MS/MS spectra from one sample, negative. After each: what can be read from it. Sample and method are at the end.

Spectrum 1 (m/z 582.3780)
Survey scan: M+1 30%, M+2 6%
strong (>30%): 87.009 [C3H3O3-] 283.264 [C18H35O2-]
medium (5-30%): 224.069 [C7H15NO5P-] 508.340
weak (<5%): 78.959 152.996 168.043 242.080 255.233 281.248 282.252 480.310
-> Likely formula C26H54NO7P ([M+CH3COO]-, ion C28H57NO9P-). Class: Glycerophospholipids. RT = 4.9 min CE 35.

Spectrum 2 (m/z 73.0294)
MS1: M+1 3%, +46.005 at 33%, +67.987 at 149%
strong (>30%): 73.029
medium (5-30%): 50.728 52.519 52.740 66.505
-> The ion is C3H5O2-. A better scan would help confirm this. RT = 4.8 min CE 35.

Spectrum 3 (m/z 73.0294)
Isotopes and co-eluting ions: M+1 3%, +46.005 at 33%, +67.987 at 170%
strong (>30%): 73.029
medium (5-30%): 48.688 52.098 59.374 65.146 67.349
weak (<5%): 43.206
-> Ion formula probably C3H5O2-. A better scan would help confirm this. RT = 4.8 min CE 35.

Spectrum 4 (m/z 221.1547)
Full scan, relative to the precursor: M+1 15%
strong (>30%): 221.154 [C14H21O2- precursor]
medium (5-30%): 59.013 [C2H3O2-] 61.988 87.008 164.084 [C10H12O2-•]
weak (<5%): 49.065 61.086 65.021 73.029 [C3H5O2-] 78.096 102.019 109.898 123.902 149.061 [C9H9O2- (loss of C5H12)] 162.090 190.087 205.123 [C13H17O2- (loss of CH4)] 209.102
-> The ion is C14H21O2-. Class: Benzene and substituted derivatives. A better scan would help confirm this. RT = 4.7 min CE 35.

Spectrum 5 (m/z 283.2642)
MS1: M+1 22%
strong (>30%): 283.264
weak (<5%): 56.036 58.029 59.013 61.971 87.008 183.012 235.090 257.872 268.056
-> The ion is C18H35O2-. Possibly formed in the source. RT = 4.8 min CE 35.

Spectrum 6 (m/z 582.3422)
strong (>30%): 87.009 [C3H3O3-] 283.264 [C18H35O2-]
medium (5-30%): 224.069 [C7H15NO5P-] 255.233 508.340
weak (<5%): 78.959 152.996 168.043 242.080 281.248 282.252 480.309
-> Probably PC 18:0, C26H52NO8P, as [M+HCOO]-. The spectrum may be mixed. RT = 4.9 min CE 35.

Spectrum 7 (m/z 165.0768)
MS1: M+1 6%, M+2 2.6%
strong (>30%): 59.013 [C2H3O2-] 71.013 [C3H3O2- (loss of C3H10O3)]
medium (5-30%): 41.003 [C2HO-] 43.018 [C2H3O-] 55.019 [C3H3O-] 57.034 [C3H5O-] 69.034 [C4H5O- (loss of C2H8O4)] 73.029 [C3H5O2- (loss of C3H8O3)] 83.050 [C5H7O- (loss of CH6O4)] 85.029 [C4H5O2- (loss of C2H8O3)] 89.024 [C3H5O3- (loss of C3H8O2)] 92.026 93.034 [C6H5O- (loss of H8O4)] 101.024 [C4H5O3- (loss of C2H8O2)] 121.029 149.009 165.076 [C6H13O5- precursor]
weak (<5%): 40.019 41.011 41.998 44.998 74.991 81.034 83.013 [C4H3O2- (loss of C2H10O3)] 87.045 [C4H7O2- (loss of C2H6O3)] 89.912 97.029 106.862
-> [M-H]- of C6H14O5; best candidate, uncertain: Fucitol, CC(O)C(O)C(O)C(O)CO. Class: Organooxygen compounds. RT = 4.8 min CE 35.
Candidates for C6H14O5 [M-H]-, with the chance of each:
  52% Fucitol, CC(O)C(O)C(O)C(O)CO
  15% hexane-1,2,3,4,6-pentol, OCCC(O)C(O)C(O)CO
  4% 3-deoxyhexitol, OCC(O)CC(O)C(O)CO
  3% hexane-1,1,4,5,6-pentol, OCC(O)C(O)CCC(O)O
  26% something else

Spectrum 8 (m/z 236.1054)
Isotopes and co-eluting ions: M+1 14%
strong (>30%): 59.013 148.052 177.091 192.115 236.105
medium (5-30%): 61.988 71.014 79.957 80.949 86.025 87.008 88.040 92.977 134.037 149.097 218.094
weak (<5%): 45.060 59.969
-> Ranked ion formulas (unconfirmed): C9H19NO4P-, score 0.22. Losses from the precursor: H2O to 218.094, CO2 to 192.115. Fragments with one fitting formula: 88.040 C3H6NO2-, 87.008 C3H3O3-, 86.025 C3H4NO2-, 71.014 C3H3O2-, 59.013 C2H3O2-. RT = 4.8 min CE 35.

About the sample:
Source: Homo sapiens
Instrument: Thermo Orbitrap Fusion Lumos Tribrid
Study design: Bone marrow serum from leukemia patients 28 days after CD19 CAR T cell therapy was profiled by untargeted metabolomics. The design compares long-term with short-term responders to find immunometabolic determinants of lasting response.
Sample metadata: clinical group: leukemia, short-term responder to CD19 CAR T therapy; time: day 28 after CAR T infusion; material: bone marrow serum; method: HILIC negative; treatment: CD19 CAR T cell therapy
Dataset: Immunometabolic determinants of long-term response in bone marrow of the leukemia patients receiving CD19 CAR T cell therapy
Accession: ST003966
